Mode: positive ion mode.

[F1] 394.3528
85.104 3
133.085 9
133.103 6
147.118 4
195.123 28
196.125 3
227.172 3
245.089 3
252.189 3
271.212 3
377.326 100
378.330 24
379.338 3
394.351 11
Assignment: Ion formula probably C21H48NO5+. Class: Organooxygen compounds. This scan alone may not settle the call. Elutes at 418 s.
Peak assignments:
394.351 precursor
377.326 C21H45O5+ loss of NH3
195.123 C8H19O5+

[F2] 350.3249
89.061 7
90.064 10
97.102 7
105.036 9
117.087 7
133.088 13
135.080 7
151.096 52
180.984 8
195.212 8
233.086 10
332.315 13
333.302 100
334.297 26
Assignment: Ion formula probably C19H44NO4+. Elutes at 418 s.
Peak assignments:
334.297 C18H40NO4+ loss of CH4
333.302 C19H41O4+ loss of NH3
332.315 C19H42NO3+ loss of H2O
151.096 C6H15O4+

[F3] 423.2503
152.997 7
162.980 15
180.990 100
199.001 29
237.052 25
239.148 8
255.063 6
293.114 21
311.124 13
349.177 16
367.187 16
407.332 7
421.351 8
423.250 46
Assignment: [M+H]+ of C20H39O7P, probably dibutyl 2-dibutoxyphosphorylbutanedioate, CCCCOC(=O)CC(C(=O)OCCCC)P(=O)(OCCCC)OCCCC. Elutes at 419 s.
Peak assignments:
423.250 precursor
367.187 C16H32O7P+ loss of C4H8
349.177 C16H30O6P+ loss of C4H10O
311.124 C12H24O7P+
293.114 C12H22O6P+
255.063 C8H16O7P+
237.052 C8H14O6P+
180.990 C4H6O6P+
162.980 C4H4O5P+
Ranked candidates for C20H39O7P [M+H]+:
dibutyl 2-dibutoxyphosphorylbutanedioate, CCCCOC(=O)CC(C(=O)OCCCC)P(=O)(OCCCC)OCCCC (0.75)
not listed (0.25)

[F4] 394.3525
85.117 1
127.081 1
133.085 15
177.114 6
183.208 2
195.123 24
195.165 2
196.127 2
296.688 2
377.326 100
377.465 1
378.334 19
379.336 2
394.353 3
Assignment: Ion C21H48NO5+, likely [M+NH4]+ of C21H44O5; structure open. Class: Organooxygen compounds. Elutes at 420 s.
Peak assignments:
394.353 precursor
377.326 C21H45O5+ loss of NH3
195.123 C8H19O5+
Ranked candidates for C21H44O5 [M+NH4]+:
2-[2-[2-(2-tridecoxyethoxy)ethoxy]ethoxy]ethanol, CCCCCCCCCCCCCOCCOCCOCCOCCO (0.25)
2-[2-[2-[2-(11-methyldodecoxy)ethoxy]ethoxy]ethoxy]ethanol, CC(C)CCCCCCCCCCOCCOCCOCCOCCO (0.03)
not listed (0.72)

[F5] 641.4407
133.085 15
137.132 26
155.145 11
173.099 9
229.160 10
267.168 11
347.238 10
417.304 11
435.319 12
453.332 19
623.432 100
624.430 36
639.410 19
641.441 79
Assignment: Ion formula probably C39H61O7+. Elutes at 421 s.
Peak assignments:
641.441 precursor
623.432 C39H59O6+ loss of H2O
453.332 C30H45O3+
347.238 C25H31O+
229.160 C16H21O+
137.132 C10H17+

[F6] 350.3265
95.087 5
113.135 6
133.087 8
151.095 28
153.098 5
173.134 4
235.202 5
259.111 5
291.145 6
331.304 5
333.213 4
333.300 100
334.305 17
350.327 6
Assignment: Tentatively 2-[2-(2-tridecoxyethoxy)ethoxy]ethanol, CCCCCCCCCCCCCOCCOCCOCCO or a related isomer (C19H40O4, [M+NH4]+). This scan alone may not settle the call. Elutes at 422 s.
Peak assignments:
350.327 precursor
333.300 C19H41O4+ loss of NH3
Ranked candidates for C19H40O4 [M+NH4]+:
2-[2-(2-tridecoxyethoxy)ethoxy]ethanol, CCCCCCCCCCCCCOCCOCCOCCO (0.58)
not listed (0.42)

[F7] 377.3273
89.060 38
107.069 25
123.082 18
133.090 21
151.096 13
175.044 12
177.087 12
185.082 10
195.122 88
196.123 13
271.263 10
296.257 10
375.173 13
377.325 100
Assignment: Ion C21H45O5+, likely [M+H]+ of C21H44O5; structure open. This scan alone may not settle the call. Elutes at 423 s.
Peak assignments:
377.325 precursor
271.263 C17H35O2+
195.122 C8H19O5+
151.096 C6H15O4+
107.069 C4H11O3+
Ranked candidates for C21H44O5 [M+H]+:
2-[2-[2-(2-tridecoxyethoxy)ethoxy]ethoxy]ethanol, CCCCCCCCCCCCCOCCOCCOCCOCCO (0.31)
2-[2-[2-(2-tridecan-6-yloxyethoxy)ethoxy]ethoxy]ethanol, CCCCCCCC(CCCCC)OCCOCCOCCOCCO (0.05)
2-[2-[2-(2-tridecan-5-yloxyethoxy)ethoxy]ethoxy]ethanol, CCCCCCCCC(CCCC)OCCOCCOCCOCCO (0.05)
2-[2-[2-(2-tridecan-7-yloxyethoxy)ethoxy]ethoxy]ethanol, CCCCCCC(CCCCCC)OCCOCCOCCOCCO (0.04)
1-[2-[2-[2-(2-pentoxyethoxy)ethoxy]ethoxy]ethoxy]octane, CCCCCCCCOCCOCCOCCOCCOCCCCC (0.03)
not listed (0.52)

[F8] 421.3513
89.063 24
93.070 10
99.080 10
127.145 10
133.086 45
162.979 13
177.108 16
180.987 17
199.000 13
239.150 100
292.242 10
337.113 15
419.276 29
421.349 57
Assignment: Ion formula probably C23H49O6+. Elutes at 428 s.
Peak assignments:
421.349 precursor
239.150 C10H23O6+
99.080 C6H11O+
93.070 C7H9+

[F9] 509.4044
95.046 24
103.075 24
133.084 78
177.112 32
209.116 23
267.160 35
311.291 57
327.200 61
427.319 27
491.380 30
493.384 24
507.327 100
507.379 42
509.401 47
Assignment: Ion formula probably C27H57O8+. This scan alone may not settle the call. Some main peaks are unassigned, so the spectrum may be mixed. Elutes at 428 s.

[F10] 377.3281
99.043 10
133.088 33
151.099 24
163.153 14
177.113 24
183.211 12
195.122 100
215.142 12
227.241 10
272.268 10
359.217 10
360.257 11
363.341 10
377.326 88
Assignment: Ion C21H45O5+, likely [M+H]+ of C21H44O5; structure open. This scan alone may not settle the call. Elutes at 429 s.
Peak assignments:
377.326 precursor
195.122 C8H19O5+
183.211 C13H27+
99.043 C5H7O2+
Ranked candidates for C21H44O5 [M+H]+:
2-[2-[2-(2-tridecoxyethoxy)ethoxy]ethoxy]ethanol, CCCCCCCCCCCCCOCCOCCOCCOCCO (0.30)
2-[2-[2-(2-tridecan-6-yloxyethoxy)ethoxy]ethoxy]ethanol, CCCCCCCC(CCCCC)OCCOCCOCCOCCO (0.06)
2-[2-[2-(2-tridecan-7-yloxyethoxy)ethoxy]ethoxy]ethanol, CCCCCCC(CCCCCC)OCCOCCOCCOCCO (0.05)
2-[2-[2-(2-tridecan-5-yloxyethoxy)ethoxy]ethoxy]ethanol, CCCCCCCCC(CCCC)OCCOCCOCCOCCO (0.05)
1-[2-[2-[2-(2-pentoxyethoxy)ethoxy]ethoxy]ethoxy]octane, CCCCCCCCOCCOCCOCCOCCOCCCCC (0.04)
not listed (0.50)

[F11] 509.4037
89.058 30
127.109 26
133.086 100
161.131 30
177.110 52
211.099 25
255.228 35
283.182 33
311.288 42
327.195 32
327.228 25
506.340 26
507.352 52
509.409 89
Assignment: Unassigned. Elutes at 432 s.

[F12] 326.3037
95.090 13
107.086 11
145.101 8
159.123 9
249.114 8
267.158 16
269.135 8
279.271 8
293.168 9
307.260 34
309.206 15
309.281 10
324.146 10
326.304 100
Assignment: Ion formula probably C20H40NO2+. Elutes at 433 s.

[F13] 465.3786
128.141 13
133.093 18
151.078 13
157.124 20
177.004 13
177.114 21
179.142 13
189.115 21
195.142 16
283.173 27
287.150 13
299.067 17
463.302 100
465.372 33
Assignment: Ion formula probably C25H53O7+. This scan alone may not settle the call. Some main peaks are unassigned, so the spectrum may be mixed. Elutes at 435 s.

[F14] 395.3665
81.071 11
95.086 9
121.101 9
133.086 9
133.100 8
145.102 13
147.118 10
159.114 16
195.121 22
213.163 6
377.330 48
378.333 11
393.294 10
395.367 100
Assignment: Ion formula probably C29H47+. This scan alone may not settle the call. Elutes at 438 s.

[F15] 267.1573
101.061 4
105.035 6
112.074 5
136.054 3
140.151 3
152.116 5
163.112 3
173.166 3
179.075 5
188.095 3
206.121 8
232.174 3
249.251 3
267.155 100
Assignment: Ion formula probably C13H24NaO4+. This scan alone may not settle the call. Elutes at 440 s.

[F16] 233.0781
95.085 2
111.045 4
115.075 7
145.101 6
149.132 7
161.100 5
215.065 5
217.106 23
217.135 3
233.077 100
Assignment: Fragments with one fitting formula: 111.045 C6H7O2+, 95.085 C7H11+. Elutes at 441 s.

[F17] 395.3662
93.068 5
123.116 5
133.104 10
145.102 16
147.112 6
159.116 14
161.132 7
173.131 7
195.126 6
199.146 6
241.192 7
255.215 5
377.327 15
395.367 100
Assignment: Ion formula probably C29H47+. This scan alone may not settle the call. Elutes at 442 s.

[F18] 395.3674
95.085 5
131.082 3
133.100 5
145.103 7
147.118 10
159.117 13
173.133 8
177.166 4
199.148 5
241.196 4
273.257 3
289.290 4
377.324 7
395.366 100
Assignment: Ion formula probably C29H47+. This scan alone may not settle the call. Elutes at 443 s.

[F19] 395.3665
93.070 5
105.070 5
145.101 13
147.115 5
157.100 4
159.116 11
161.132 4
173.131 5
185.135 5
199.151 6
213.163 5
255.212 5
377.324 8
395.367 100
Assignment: Ion formula probably C29H47+. Elutes at 444 s.

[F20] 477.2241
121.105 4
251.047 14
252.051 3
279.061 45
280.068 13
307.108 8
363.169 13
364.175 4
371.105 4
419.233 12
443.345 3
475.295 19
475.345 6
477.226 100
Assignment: Tentatively CC(C)C(=O)OCC(C)(C)C(OC(=O)c1ccccc1C(=O)OCc1ccccc1)C(C)C or a related isomer (C27H34O6, [M+Na]+). This scan alone may not settle the call. Elutes at 445 s.
Peak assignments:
477.226 precursor
279.061 C15H12NaO4+
Ranked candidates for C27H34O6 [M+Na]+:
CC(C)C(=O)OCC(C)(C)C(OC(=O)c1ccccc1C(=O)OCc1ccccc1)C(C)C (0.50)
CCCC(=O)OCC(C)(C)C(OC(=O)c1ccccc1C(=O)OCc1ccccc1)C(C)C (0.07)
not listed (0.43)

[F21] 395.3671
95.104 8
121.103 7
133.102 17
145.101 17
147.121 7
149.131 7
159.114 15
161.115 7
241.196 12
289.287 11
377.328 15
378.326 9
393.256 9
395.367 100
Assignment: Ion formula probably C29H47+. Elutes at 445 s.

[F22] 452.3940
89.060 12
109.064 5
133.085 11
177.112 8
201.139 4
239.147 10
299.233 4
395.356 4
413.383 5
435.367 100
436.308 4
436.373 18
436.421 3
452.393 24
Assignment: Tentatively CCCCCCCCCCCCCCOCCOCCOCCOCCOCCO or a related isomer (C24H50O6, [M+NH4]+). Class: Organooxygen compounds. Elutes at 457 s.
Peak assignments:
452.393 precursor
435.367 C24H51O6+ loss of NH3
239.147 C10H23O6+
109.064 C7H9O+
Ranked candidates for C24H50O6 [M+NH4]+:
CCCCCCCCCCCCCCOCCOCCOCCOCCOCCO (0.62)
not listed (0.38)

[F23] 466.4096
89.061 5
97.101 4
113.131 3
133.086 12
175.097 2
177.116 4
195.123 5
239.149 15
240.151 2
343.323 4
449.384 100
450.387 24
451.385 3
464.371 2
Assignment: Tentatively CCCCCCCCCCCCCCCOCCOCCOCCOCCOCCO or a related isomer (C25H52O6, [M+NH4]+). Class: Organooxygen compounds. Elutes at 475 s.
Peak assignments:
449.384 C25H53O6+ loss of NH3
239.149 C10H23O6+
195.123 C8H19O5+
Ranked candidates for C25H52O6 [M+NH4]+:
CCCCCCCCCCCCCCCOCCOCCOCCOCCOCCO (0.56)
not listed (0.44)

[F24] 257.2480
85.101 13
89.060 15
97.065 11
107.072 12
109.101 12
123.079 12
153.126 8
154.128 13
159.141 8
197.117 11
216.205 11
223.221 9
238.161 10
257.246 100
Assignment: Tentatively Palmitic acid, CCCCCCCCCCCCCCCC(=O)O or a related isomer (C16H32O2, [M+H]+). Elutes at 476 s.

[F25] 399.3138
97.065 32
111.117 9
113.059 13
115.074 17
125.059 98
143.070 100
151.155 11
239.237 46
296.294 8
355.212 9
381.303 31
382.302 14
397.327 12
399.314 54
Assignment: Ion C23H43O5+, likely [M+H]+ of C23H42O5; structure open. Elutes at 479 s.
Peak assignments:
399.314 precursor
239.237 C16H31O+
143.070 C7H11O3+
125.059 C7H9O2+
115.074 C6H11O2+
113.059 C6H9O2+
111.117 C8H15+
97.065 C6H9O+

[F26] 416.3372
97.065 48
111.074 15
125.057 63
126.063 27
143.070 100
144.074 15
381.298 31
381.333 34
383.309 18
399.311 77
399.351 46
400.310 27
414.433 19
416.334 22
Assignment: Ion formula probably C23H46NO5+. Elutes at 481 s.

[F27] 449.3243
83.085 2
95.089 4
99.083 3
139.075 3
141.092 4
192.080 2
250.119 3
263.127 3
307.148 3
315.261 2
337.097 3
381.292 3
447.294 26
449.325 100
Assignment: Ion formula probably C25H46NaO5+. This ion alone may not settle the call. Elutes at 490 s.

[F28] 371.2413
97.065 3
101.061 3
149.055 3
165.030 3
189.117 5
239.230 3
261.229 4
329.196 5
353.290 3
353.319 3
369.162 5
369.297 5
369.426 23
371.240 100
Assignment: Losses from the precursor: C3H6 to 329.196. Fragments with one fitting formula: 97.065 C6H9O+. Elutes at 496 s.

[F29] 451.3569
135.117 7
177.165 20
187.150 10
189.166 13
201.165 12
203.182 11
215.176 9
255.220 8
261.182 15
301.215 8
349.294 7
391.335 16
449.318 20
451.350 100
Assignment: Losses from the precursor: C2H4O2 to 391.335. Fragments with one fitting formula: 135.117 C10H15+. Elutes at 500 s.

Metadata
Organism listed for the study: Homo sapiens
Mass spectrometer: maXis
Preparation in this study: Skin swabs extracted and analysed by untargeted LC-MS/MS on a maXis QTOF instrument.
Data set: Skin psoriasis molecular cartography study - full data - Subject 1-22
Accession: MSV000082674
